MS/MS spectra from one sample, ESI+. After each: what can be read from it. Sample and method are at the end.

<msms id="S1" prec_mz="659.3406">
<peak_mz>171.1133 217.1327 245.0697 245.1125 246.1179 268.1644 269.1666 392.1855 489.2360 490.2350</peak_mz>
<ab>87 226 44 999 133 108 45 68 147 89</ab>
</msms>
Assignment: Likely CC(NC(=O)C(N)C(C)C)C(=O)N1CCCC1C(=O)NC(Cc1ccccc1)C(=O)N1CCCC1C(=O)NC(CCC(=O)O)C(=O)O or a close isomer (C32H46N6O9, [M+H]+). RT 223 s.
Candidates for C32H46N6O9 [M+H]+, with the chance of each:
CC(NC(=O)C(N)C(C)C)C(=O)N1CCCC1C(=O)NC(Cc1ccccc1)C(=O)N1CCCC1C(=O)NC(CCC(=O)O)C(=O)O: 79%
not listed: 21%
Peaks:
489.2360 C29H33N2O5+
392.1855 C24H26NO4+
268.1644 C13H22N3O3+
217.1327 C13H17N2O+

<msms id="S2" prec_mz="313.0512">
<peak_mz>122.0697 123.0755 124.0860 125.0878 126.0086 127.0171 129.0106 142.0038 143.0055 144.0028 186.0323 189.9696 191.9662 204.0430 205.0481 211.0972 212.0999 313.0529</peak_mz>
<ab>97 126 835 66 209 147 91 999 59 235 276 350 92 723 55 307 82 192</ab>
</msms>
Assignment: Tentatively Cc1cc(C)nc(NS(=O)(=O)c2ccc(N)c(Cl)c2)n1 (C12H13ClN4O2S, [M+H]+). Class: Benzene and substituted derivatives. RT 253 s.
Candidates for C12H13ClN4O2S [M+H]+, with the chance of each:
Cc1cc(C)nc(NS(=O)(=O)c2ccc(N)c(Cl)c2)n1: 65%
Cc1cc(C)nc(NS(=O)(=O)c2ccc(N)cc2Cl)n1: 5%
not listed: 30%
Peaks:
313.0529 C12H14ClN4O2S+ (precursor)
211.0972 C12H11N4+
186.0323 C6H8N3O2S+
142.0038 C6H5ClNO+
126.0086 C6H5ClN+
124.0860 C6H10N3+
122.0697 C6H8N3+

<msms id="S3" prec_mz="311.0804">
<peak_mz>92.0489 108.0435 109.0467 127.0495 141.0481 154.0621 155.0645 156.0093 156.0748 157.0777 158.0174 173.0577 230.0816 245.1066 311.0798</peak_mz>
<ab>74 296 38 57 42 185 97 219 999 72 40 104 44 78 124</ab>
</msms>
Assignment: [M+H]+ of C12H14N4O4S, probably Sulfadimethoxine, COc1cc(NS(=O)(=O)c2ccc(N)cc2)nc(OC)n1. Class: Benzene and substituted derivatives. RT 262 s.
Candidates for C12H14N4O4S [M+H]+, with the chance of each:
Sulfadimethoxine, COc1cc(NS(=O)(=O)c2ccc(N)cc2)nc(OC)n1: 77%
sulphamoprine, COc1cc(OC)nc(NS(=O)(=O)c2ccc(N)cc2)n1: 9%
Sulfadoxine, COc1ncnc(NS(=O)(=O)c2ccc(N)cc2)c1OC: 5%
not listed: 9%
Peaks:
311.0798 C12H15N4O4S+ (precursor)
156.0748 C6H10N3O2+ (piece *Nc1cc(OC)nc(OC)n1)
141.0481 C6H9N2S+
127.0495 C5H7N2O2+
108.0435 C6H6NO+
92.0489 C6H6N+ (piece *c1ccc(N)cc1)

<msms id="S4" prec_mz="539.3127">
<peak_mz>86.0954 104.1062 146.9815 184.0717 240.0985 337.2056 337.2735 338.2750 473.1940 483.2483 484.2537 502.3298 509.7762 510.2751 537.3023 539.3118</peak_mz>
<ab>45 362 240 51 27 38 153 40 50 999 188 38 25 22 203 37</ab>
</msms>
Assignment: Mass differences fit C4H8 to 483.2483. Fragments with one fitting formula: 104.1062 C5H14NO+. Formula: undetermined. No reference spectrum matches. RT 409 s.

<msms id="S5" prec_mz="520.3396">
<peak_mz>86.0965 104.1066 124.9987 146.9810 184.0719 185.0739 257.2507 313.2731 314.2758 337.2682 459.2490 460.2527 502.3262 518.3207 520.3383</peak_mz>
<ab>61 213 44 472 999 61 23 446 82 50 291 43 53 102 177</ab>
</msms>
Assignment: A weak lead: LPC 18:2, C26H50NO7P, [M+H]+. RT 414 s.
Peaks:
520.3383 C26H51NO7P+ (precursor)
502.3262 C26H49NO6P+ (H2O lost)
313.2731 C19H37O3+
184.0719 C5H15NO4P+
124.9987 C2H6O4P+
104.1066 C5H14NO+
86.0965 C5H12N+

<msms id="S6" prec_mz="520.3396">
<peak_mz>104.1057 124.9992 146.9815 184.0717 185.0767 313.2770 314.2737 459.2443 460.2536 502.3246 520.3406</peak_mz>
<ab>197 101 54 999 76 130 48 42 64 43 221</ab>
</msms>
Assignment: A weak lead: LPC 18:2, C26H50NO7P, [M+H]+. RT 415 s.
Peaks:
520.3406 C26H51NO7P+ (precursor)
502.3246 C26H49NO6P+ (H2O lost)
184.0717 C5H15NO4P+
124.9992 C2H6O4P+
104.1057 C5H14NO+

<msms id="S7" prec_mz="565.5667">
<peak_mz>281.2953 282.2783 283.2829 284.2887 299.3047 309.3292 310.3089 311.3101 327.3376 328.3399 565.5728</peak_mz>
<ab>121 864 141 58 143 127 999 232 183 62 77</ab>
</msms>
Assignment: Likely N-[2-(hexadecanoylamino)ethyl]octadecanamide, CCCCCCCCCCCCCCCCCC(=O)NCCNC(=O)CCCCCCCCCCCCCCC or a close isomer (C36H72N2O2, [M+H]+). Class: Fatty Acyls. RT 544 s.
Candidates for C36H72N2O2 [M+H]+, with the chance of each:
N-[2-(hexadecanoylamino)ethyl]octadecanamide, CCCCCCCCCCCCCCCCCC(=O)NCCNC(=O)CCCCCCCCCCCCCCC: 73%
not listed: 27%
Peaks:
327.3376 C20H43N2O+
310.3089 C20H40NO+
299.3047 C18H39N2O+
282.2783 C18H36NO+
281.2953 C18H37N2+

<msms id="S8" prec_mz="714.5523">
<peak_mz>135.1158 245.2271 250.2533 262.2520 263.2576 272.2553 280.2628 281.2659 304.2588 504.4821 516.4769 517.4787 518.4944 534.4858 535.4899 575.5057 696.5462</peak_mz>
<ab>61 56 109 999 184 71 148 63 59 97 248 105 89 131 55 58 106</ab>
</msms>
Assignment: A weak lead: HexCer 34:2;O3, C40H75NO9, [M+H]+. RT 596 s.
Peaks:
534.4858 C34H64NO3+
516.4769 C34H62NO2+
280.2628 C18H34NO+
272.2553 C16H34NO2+
262.2520 C18H32N+
250.2533 C17H32N+
135.1158 C10H15+

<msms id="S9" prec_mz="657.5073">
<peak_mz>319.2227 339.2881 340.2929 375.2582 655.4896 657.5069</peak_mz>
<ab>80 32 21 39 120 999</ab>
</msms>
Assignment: Ion formula probably C39H70NaO6+. RT 645 s.

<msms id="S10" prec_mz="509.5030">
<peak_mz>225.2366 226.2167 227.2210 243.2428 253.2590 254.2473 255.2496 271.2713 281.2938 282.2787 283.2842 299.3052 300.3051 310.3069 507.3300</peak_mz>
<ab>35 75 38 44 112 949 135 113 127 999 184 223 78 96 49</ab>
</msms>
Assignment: [M+H]+ of C32H64N2O2; a weak lead is N-[2-(tetradecanoylamino)ethyl]hexadecanamide, CCCCCCCCCCCCCCCC(=O)NCCNC(=O)CCCCCCCCCCCCC or something close to it. Class: Fatty Acyls. RT 668 s.
Candidates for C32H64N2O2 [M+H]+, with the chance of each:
N-[2-(tetradecanoylamino)ethyl]hexadecanamide, CCCCCCCCCCCCCCCC(=O)NCCNC(=O)CCCCCCCCCCCCC: 50%
not listed: 50%
Peaks:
310.3069 C20H40NO+
299.3052 C18H39N2O+
282.2787 C18H36NO+
281.2938 C18H37N2+
271.2713 C16H35N2O+
254.2473 C16H32NO+
243.2428 C14H31N2O+
226.2167 C14H28NO+

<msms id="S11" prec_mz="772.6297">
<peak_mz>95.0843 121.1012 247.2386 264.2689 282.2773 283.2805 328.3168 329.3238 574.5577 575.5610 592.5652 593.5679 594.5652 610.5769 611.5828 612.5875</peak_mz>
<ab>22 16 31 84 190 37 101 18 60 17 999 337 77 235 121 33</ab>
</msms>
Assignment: C44H86NO9+; most likely C44H85NO9 as [M+H]+. No structure assigned. Class: Sphingolipids. RT 675 s.
Peaks:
610.5769 C38H76NO4+
592.5652 C38H74NO3+
328.3168 C20H42NO2+
282.2773 C18H36NO+
264.2689 C18H34N+

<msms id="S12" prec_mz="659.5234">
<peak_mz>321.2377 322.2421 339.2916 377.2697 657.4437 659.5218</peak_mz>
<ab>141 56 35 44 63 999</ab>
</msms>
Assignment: Composition C39H72NaO6+; not identified further. A better scan would help confirm this. RT 692 s.

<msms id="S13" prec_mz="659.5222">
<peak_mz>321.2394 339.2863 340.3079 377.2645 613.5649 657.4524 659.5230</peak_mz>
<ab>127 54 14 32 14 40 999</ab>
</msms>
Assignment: Ion formula probably C39H72NaO6+. RT 693 s.

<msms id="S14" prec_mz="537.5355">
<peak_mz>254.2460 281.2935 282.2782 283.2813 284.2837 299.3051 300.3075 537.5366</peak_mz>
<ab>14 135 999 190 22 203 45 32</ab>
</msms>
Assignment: [M+H]+ of C34H68N2O2; a weak lead is N-[2-(hexadecanoylamino)ethyl]hexadecanamide, CCCCCCCCCCCCCCCC(=O)NCCNC(=O)CCCCCCCCCCCCCCC or something close to it. RT 719 s.
Candidates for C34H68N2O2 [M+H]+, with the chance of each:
N-[2-(hexadecanoylamino)ethyl]hexadecanamide, CCCCCCCCCCCCCCCC(=O)NCCNC(=O)CCCCCCCCCCCCCCC: 68%
not listed: 32%
Peaks:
537.5366 C34H69N2O2+ (precursor)
299.3051 C18H39N2O+
282.2782 C18H36NO+
281.2935 C18H37N2+

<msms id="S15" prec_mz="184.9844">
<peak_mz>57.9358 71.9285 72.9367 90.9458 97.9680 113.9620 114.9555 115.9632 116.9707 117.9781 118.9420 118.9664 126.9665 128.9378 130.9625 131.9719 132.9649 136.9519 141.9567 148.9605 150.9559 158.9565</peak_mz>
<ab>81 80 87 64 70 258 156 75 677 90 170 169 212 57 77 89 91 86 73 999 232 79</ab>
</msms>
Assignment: Likely inorganic or metal-containing ion. RT 795 s.

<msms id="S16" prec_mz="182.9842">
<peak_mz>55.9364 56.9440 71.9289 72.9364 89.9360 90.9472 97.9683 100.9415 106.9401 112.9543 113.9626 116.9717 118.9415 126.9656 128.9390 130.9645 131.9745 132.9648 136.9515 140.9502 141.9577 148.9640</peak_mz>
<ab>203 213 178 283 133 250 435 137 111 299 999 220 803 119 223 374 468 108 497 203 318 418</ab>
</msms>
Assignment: Likely inorganic or metal-containing ion. RT 805 s.

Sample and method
Source given for the study: food metagenome
Instrument: maXis
Study design: Food and beverage samples from Italy, including plants, insects, dairy and processed foods, were profiled by untargeted LC-MS/MS after ethanol-water extraction. The design is a survey of many food types, with no treatment groups.
Material: sliced bread
Method: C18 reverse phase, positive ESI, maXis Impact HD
Extract: ethanol-water (19:1)
Food source: plant
Project: GFOP - Food - Italy - Italy plate2
